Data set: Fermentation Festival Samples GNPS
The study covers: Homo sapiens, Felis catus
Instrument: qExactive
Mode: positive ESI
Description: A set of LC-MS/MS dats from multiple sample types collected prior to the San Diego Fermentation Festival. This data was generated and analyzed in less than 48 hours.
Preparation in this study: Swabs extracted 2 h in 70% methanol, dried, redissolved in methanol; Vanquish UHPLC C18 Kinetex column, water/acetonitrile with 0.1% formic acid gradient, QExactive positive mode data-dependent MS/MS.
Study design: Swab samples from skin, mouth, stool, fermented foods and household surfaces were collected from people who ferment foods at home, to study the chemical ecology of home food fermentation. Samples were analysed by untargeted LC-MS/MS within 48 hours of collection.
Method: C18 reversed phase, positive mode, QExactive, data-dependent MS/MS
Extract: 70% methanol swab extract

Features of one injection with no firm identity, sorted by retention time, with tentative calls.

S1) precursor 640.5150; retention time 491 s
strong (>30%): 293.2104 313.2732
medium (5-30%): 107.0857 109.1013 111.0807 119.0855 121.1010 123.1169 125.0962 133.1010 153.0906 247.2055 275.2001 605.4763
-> By mass alone: 133.1010 C10H13+, 125.0962 C8H13O+, 123.1169 C9H15+, 119.0855 C9H11+, 111.0807 C7H11O+, 109.1013 C8H13+, 107.0857 C8H11+. Formula: undetermined. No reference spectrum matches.

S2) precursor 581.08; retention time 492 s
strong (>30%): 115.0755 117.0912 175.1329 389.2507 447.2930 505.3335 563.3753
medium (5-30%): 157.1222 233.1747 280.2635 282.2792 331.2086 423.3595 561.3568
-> By mass alone: 157.1222 C9H17O2+, 117.0912 C6H13O2+, 115.0755 C6H11O2+. Formula: undetermined. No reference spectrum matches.

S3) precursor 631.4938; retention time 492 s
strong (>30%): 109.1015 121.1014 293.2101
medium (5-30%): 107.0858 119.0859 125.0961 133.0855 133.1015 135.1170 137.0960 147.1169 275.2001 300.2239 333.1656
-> By mass alone: 147.1169 C11H15+, 137.0960 C9H13O+, 135.1170 C10H15+, 133.1015 C10H13+, 125.0961 C8H13O+, 119.0859 C9H11+, 109.1015 C8H13+, 107.0858 C8H11+. Formula: undetermined. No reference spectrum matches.

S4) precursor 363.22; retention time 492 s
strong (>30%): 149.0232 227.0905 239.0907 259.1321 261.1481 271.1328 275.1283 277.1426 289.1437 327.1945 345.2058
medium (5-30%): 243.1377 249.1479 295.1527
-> Formula: undetermined. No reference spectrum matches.

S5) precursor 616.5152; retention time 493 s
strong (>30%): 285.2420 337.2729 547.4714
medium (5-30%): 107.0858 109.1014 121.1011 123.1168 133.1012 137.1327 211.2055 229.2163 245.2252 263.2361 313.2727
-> By mass alone: 137.1327 C10H17+, 133.1012 C10H13+, 123.1168 C9H15+, 109.1014 C8H13+, 107.0858 C8H11+. Formula: undetermined. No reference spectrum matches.

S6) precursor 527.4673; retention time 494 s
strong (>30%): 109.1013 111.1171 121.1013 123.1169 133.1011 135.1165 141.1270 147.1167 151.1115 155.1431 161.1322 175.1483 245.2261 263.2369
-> By mass alone: 161.1322 C12H17+, 155.1431 C10H19O+, 151.1115 C10H15O+, 147.1167 C11H15+, 135.1165 C10H15+, 133.1011 C10H13+, 123.1169 C9H15+, 111.1171 C8H15+, 109.1013 C8H13+. Formula: undetermined. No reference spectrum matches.

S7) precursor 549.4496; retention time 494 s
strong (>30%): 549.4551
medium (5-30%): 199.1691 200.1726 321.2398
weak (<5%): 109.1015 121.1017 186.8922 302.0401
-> By mass alone: 109.1015 C8H13+. Formula: undetermined. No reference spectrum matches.

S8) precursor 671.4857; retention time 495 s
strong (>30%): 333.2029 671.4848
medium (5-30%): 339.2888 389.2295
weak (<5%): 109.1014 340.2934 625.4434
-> By mass alone: 109.1014 C8H13+. Formula: undetermined. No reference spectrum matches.

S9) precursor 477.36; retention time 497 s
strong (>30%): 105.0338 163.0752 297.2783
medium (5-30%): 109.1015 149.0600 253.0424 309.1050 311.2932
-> By mass alone: 109.1015 C8H13+. Formula: undetermined. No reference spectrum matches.

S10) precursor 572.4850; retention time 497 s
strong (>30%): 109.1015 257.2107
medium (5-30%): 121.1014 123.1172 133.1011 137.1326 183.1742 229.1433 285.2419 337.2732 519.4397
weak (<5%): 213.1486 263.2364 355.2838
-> By mass alone: 137.1326 C10H17+, 133.1011 C10H13+, 123.1172 C9H15+, 109.1015 C8H13+. Formula: undetermined. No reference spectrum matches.

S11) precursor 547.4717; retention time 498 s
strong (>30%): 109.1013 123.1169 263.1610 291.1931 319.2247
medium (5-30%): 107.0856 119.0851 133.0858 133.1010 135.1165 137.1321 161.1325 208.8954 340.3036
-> By mass alone: 161.1325 C12H17+, 137.1321 C10H17+, 135.1165 C10H15+, 133.1010 C10H13+, 133.0858 C6H13O3+, 123.1169 C9H15+, 119.0851 C9H11+, 109.1013 C8H13+, 107.0856 C8H11+. Formula: undetermined. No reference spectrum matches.

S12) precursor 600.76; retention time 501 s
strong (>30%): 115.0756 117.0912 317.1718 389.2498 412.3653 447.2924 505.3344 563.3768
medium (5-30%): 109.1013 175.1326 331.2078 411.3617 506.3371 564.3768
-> By mass alone: 117.0912 C6H13O2+, 115.0756 C6H11O2+, 109.1013 C8H13+. Formula: undetermined. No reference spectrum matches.

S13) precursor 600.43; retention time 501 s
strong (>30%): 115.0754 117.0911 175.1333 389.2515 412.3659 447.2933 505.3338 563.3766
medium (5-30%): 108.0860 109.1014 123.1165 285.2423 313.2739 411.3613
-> By mass alone: 123.1165 C9H15+, 117.0911 C6H13O2+, 115.0754 C6H11O2+, 109.1014 C8H13+. Formula: undetermined. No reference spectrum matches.

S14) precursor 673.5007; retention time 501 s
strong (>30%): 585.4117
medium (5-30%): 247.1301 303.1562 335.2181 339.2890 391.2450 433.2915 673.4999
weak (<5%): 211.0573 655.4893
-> Formula: undetermined. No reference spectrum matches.

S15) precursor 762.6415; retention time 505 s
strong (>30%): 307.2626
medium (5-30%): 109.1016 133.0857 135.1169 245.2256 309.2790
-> By mass alone: 135.1169 C10H15+, 133.0857 C6H13O3+, 109.1016 C8H13+. Formula: undetermined. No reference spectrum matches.
